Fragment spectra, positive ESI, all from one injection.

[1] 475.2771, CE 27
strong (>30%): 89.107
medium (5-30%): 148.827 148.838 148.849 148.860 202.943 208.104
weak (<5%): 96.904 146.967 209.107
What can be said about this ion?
Tentative composition C24H40N2NaO6+. This ion alone may not settle the call. (p = 0.88). Observed at 1.1 min.
Fragment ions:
- 89.107 C4H13N2+
- 209.107 C14H13N2+

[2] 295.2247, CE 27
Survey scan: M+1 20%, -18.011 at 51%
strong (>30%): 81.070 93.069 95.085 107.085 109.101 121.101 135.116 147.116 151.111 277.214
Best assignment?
Tentative composition C18H31O3+. (p = 0.80). Observed at 1.1 min.
Fragment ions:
- 81.070 C6H9+
- 93.069 C7H9+
- 95.085 C7H11+
- 107.085 C8H11+
- 109.101 C8H13+
- 121.101 C9H13+
- 135.116 C10H15+
- 147.116 C11H15+
- 151.111 C10H15O+
- 277.214 C18H29O2+

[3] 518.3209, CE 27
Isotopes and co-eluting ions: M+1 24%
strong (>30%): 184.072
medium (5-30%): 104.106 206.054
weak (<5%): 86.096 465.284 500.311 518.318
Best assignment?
C26H49NO7P+; most likely C26H48NO7P as [M+H]+. No structure assigned. Class: Glycerophospholipids. (p = 0.88). Observed at 1.1 min.
Fragment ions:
- 104.106 C5H14NO+
- 184.072 C5H15NO4P+
- 518.318 precursor

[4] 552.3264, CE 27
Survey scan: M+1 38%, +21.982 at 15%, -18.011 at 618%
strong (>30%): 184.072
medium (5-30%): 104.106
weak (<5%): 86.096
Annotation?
A weak lead: LPC 18:2;O2, C26H50NO9P, [M+H]+. (p = 0.90). Observed at 1.1 min.
Fragment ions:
- 104.106 C5H14NO+
- 184.072 C5H15NO4P+

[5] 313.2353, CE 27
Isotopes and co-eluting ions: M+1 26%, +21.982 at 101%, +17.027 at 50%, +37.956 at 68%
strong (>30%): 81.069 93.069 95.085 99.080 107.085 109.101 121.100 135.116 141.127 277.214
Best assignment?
Composition C18H33O4+; not identified further. This scan alone may not settle the call. (p = 0.96). Observed at 1.1 min.
Fragment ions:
- 81.069 C6H9+
- 93.069 C7H9+
- 95.085 C7H11+
- 99.080 C6H11O+
- 107.085 C8H11+
- 109.101 C8H13+
- 121.100 C9H13+
- 135.116 C10H15+
- 141.127 C9H17O+
- 277.214 C18H29O2+

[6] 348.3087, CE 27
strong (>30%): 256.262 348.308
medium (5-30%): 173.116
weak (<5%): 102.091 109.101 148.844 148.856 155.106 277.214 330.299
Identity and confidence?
Tentative composition C19H42NO4+. (p = 0.67). Observed at 1.2 min.
Fragment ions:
- 102.091 C5H12NO+
- 109.101 C8H13+
- 155.106 C9H15O2+
- 173.116 C9H17O3+
- 256.262 C16H34NO+
- 330.299 C19H40NO3+
- 348.308 precursor

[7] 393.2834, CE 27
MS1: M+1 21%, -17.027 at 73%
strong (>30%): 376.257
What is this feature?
C21H37N4O3+; most likely C21H33N3O3 as [M+NH4]+. No structure assigned. This ion alone may not settle the call. (p = 0.71). Observed at 1.2 min.
Fragment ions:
- 376.257 C21H34N3O3+

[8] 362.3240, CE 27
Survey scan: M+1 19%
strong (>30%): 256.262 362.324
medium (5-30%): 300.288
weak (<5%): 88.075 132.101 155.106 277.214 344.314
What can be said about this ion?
Tentative composition C20H44NO4+. (p = 0.73). Observed at 1.2 min.
Fragment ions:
- 155.106 C9H15O2+
- 256.262 C16H34NO+
- 300.288 C18H38NO2+
- 344.314 C20H42NO3+
- 362.324 precursor

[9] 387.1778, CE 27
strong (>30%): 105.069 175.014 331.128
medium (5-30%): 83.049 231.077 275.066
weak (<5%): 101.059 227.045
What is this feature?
Tentative composition C22H27O6+. This scan alone may not settle the call. Much of the strong signal is not assigned to this ion. The spectrum may be mixed. Observed at 1.2 min.

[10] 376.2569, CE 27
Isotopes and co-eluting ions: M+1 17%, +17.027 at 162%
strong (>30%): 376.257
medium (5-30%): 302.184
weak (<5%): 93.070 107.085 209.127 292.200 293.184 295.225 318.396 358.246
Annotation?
[M+H]+ of C21H33N3O3; best candidate, uncertain: CC(C)(C)C(=O)Nc1cc(NC(=O)C(C)(C)C)cc(NC(=O)C(C)(C)C)c1. (p = 0.54). Observed at 1.2 min.
Chance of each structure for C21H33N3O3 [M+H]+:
- CC(C)(C)C(=O)Nc1cc(NC(=O)C(C)(C)C)cc(NC(=O)C(C)(C)C)c1, p=0.54
- N-[3,5-bis(2-methylbutanoylamino)phenyl]-2-methylbutanamide, CCC(C)C(=O)Nc1cc(NC(=O)C(C)CC)cc(NC(=O)C(C)CC)c1, p=0.10
- CC(C)(C)C(=O)Nc1ccc(NC(=O)C(C)(C)C)c(NC(=O)C(C)(C)C)c1, p=0.03
- not listed, p=0.33
Fragment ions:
- 93.070 C7H9+
- 107.085 C8H11+
- 209.127 C11H17N2O2+
- 292.200 C16H26N3O2+
- 293.184 C16H25N2O3+
- 295.225 C18H31O3+
- 302.184 C17H24N3O2+
- 358.246 C21H32N3O2+
- 376.257 precursor

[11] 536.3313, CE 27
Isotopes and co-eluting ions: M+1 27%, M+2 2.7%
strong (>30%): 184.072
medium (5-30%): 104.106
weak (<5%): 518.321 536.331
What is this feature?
A weak lead: LPC 18:2;O, C26H50NO8P, [M+H]+. (p = 0.94). Observed at 1.2 min.
Fragment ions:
- 104.106 C5H14NO+
- 184.072 C5H15NO4P+
- 518.321 C26H49NO7P+
- 536.331 precursor

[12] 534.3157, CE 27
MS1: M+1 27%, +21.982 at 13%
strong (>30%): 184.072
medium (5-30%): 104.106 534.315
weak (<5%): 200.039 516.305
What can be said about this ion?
Likely the lipid PC 18:2 (C26H48NO8P, [M+H]+). (p = 0.87). Observed at 1.2 min.
Fragment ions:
- 104.106 C5H14NO+
- 184.072 C5H15NO4P+
- 534.315 precursor

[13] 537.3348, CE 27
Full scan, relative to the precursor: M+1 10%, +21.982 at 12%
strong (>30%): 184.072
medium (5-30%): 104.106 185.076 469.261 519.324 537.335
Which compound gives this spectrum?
A weak lead: LPC 18:2;O, C26H50NO8P, [M+H]+. What was isolated is the M+1 isotope of that ion. (p = 0.86). Observed at 1.2 min.

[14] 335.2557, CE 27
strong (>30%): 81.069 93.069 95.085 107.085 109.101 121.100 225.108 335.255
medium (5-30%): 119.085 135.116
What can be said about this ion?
A weak lead: MG 18:3, C21H36O4, [M+H-H2O]+. (p = 0.68) The spectrum may be mixed. Observed at 1.2 min.
Fragment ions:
- 81.069 C6H9+
- 93.069 C7H9+
- 95.085 C7H11+
- 107.085 C8H11+
- 109.101 C8H13+
- 119.085 C9H11+
- 121.100 C9H13+
- 135.116 C10H15+
- 335.255 precursor

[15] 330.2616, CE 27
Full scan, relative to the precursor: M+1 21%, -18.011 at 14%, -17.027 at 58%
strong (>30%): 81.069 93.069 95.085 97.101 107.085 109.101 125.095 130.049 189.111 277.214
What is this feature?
Composition C18H36NO4+; not identified further. This scan alone may not settle the call. (p = 0.97). Observed at 1.3 min.
Fragment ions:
- 81.069 C6H9+
- 93.069 C7H9+
- 95.085 C7H11+
- 97.101 C7H13+
- 107.085 C8H11+
- 109.101 C8H13+
- 125.095 C8H13O+
- 189.111 C9H17O4+
- 277.214 C18H29O2+

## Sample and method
Source: Helicoverpa armigera
Acquired on: Thermo Fusion Tribrid Orbitrap
This injection: method: positive mode; material: whole larvae; time: mid response (12-24 h); treatment: artificial diet with rCanPI-7 protease inhibitor; medium: artificial diet; chromatography: Reversed phase; ACQUITY UPLC HSS T3 (100 x 2.1mm,1.8um)
Data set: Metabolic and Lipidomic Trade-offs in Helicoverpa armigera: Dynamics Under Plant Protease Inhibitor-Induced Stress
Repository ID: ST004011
